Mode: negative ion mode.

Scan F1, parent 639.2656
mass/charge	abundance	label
57.0344	330	C3H5O-
59.0138	6240	C2H3O2-
61.9883	1700
73.0294	310	C3H5O2-
87.0088	320	C3H3O3-
89.0244	640	C3H5O3-
99.0088	1479	C4H3O3-
113.0248	640	C5H5O3-
125.0241	400	C6H5O3-
137.0973	1250	C9H13O-
149.0449	420	C5H9O5-
161.0973	540	C11H13O-
179.1078	830	C11H15O2-
181.0871	1960	C10H13O3-
191.0555	340	C7H11O6-
197.1182	2710	C11H17O3-
209.1180	540	C12H17O3-
223.0972	850	C12H15O4-
241.1082	1730	C12H17O5-
415.1620	730	C19H27O10-
621.2553	330	C31H41O13- (H2O lost)
639.2651	10000	C31H43O14- precursor
Best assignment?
Tentative composition C31H43O14-. Collision energy 27.5.

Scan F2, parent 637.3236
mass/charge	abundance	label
59.0138	1580	C2H3O2-
61.9883	2910
71.0138	1580	C3H3O2-
72.9930	830	C2HO3-
85.0293	530	C4H5O2-
88.9882	780	C2HO4-
89.0245	640	C3H5O3-
101.0244	1390	C4H5O3-
125.0973	1110	C8H13O-
171.1032	1070	C9H15O3-
209.1183	3540	C12H17O3-
213.1277	590
231.1391	1281	C15H19O2-
235.0820	520	C9H15O7-
247.1330	520
373.2382	740	C23H33O4-
383.2217	1680
401.2333	2720	C24H33O5-
419.2429	900
619.3118	10000	C33H47O11- (H2O lost)
620.3150	1500
637.3226	5908	C33H49O12- precursor
What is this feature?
Tentative composition C33H49O12-. Collision energy 27.5.

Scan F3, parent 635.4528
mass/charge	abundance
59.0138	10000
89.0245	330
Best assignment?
By mass alone: 59.0138 C2H3O2-. Ranked ion formulas (unconfirmed): C37H63O8-, score 0.88. If right, neutral C37H64O8, [M-H]-. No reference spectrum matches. Collision energy 27.5.

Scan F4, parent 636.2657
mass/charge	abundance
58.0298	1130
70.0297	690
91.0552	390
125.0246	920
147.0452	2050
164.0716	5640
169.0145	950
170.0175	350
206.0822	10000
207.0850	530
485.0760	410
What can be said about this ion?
By mass alone: 125.0246 C6H5O3-, 70.0297 C3H4NO-, 58.0298 C2H4NO-. No formula scored well. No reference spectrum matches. Collision energy 27.5.

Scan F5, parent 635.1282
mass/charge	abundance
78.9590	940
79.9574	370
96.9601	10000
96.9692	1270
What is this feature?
Reads as inorganic or metal-containing ion. Collision energy 27.5.

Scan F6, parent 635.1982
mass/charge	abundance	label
59.0136	670	C2H3O2-
61.9883	1980
71.0136	560	C3H3O2-
88.9879	1060	C2HO4-
96.9599	430
116.9287	850
123.0085	480
125.0245	2561	C6H5O3-
134.0374	4221	C8H6O2-•
137.0244	850	C7H5O3-
149.0605	490	C9H9O2-
151.0035	460
160.0167	990
165.0188	470	C8H5O4-
168.0061	430	C7H4O5-•
169.0140	1851	C7H5O5-
171.1022	550	C9H15O3-
175.0396	400	C10H7O3-
178.0268	570	C9H6O4-•
193.0509	1851	C10H9O4-
237.0393	490
635.1953	10000	C30H35O15- precursor
Annotation?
Tentative composition C30H35O15-. Collision energy 27.5.

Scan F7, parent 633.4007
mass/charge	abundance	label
59.0138	10000	C2H3O2-
223.1341	710	C13H19O3-
293.2121	490	C18H29O3-
Annotation?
Tentative composition C36H57O9-. Collision energy 27.5.

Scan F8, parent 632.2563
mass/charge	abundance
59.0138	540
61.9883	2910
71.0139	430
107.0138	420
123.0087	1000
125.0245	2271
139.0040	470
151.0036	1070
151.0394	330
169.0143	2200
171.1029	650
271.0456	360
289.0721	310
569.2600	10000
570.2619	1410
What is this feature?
By mass alone: 171.1029 C9H15O3-, 125.0245 C6H5O3-, 59.0138 C2H3O2-. No formula scored well. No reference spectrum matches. Collision energy 27.5.

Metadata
Study organism: Saraca dives
Instrument: Q Exactive
Title: Reference metabolome of Saraca dives, several tissues, redundant spectra removed
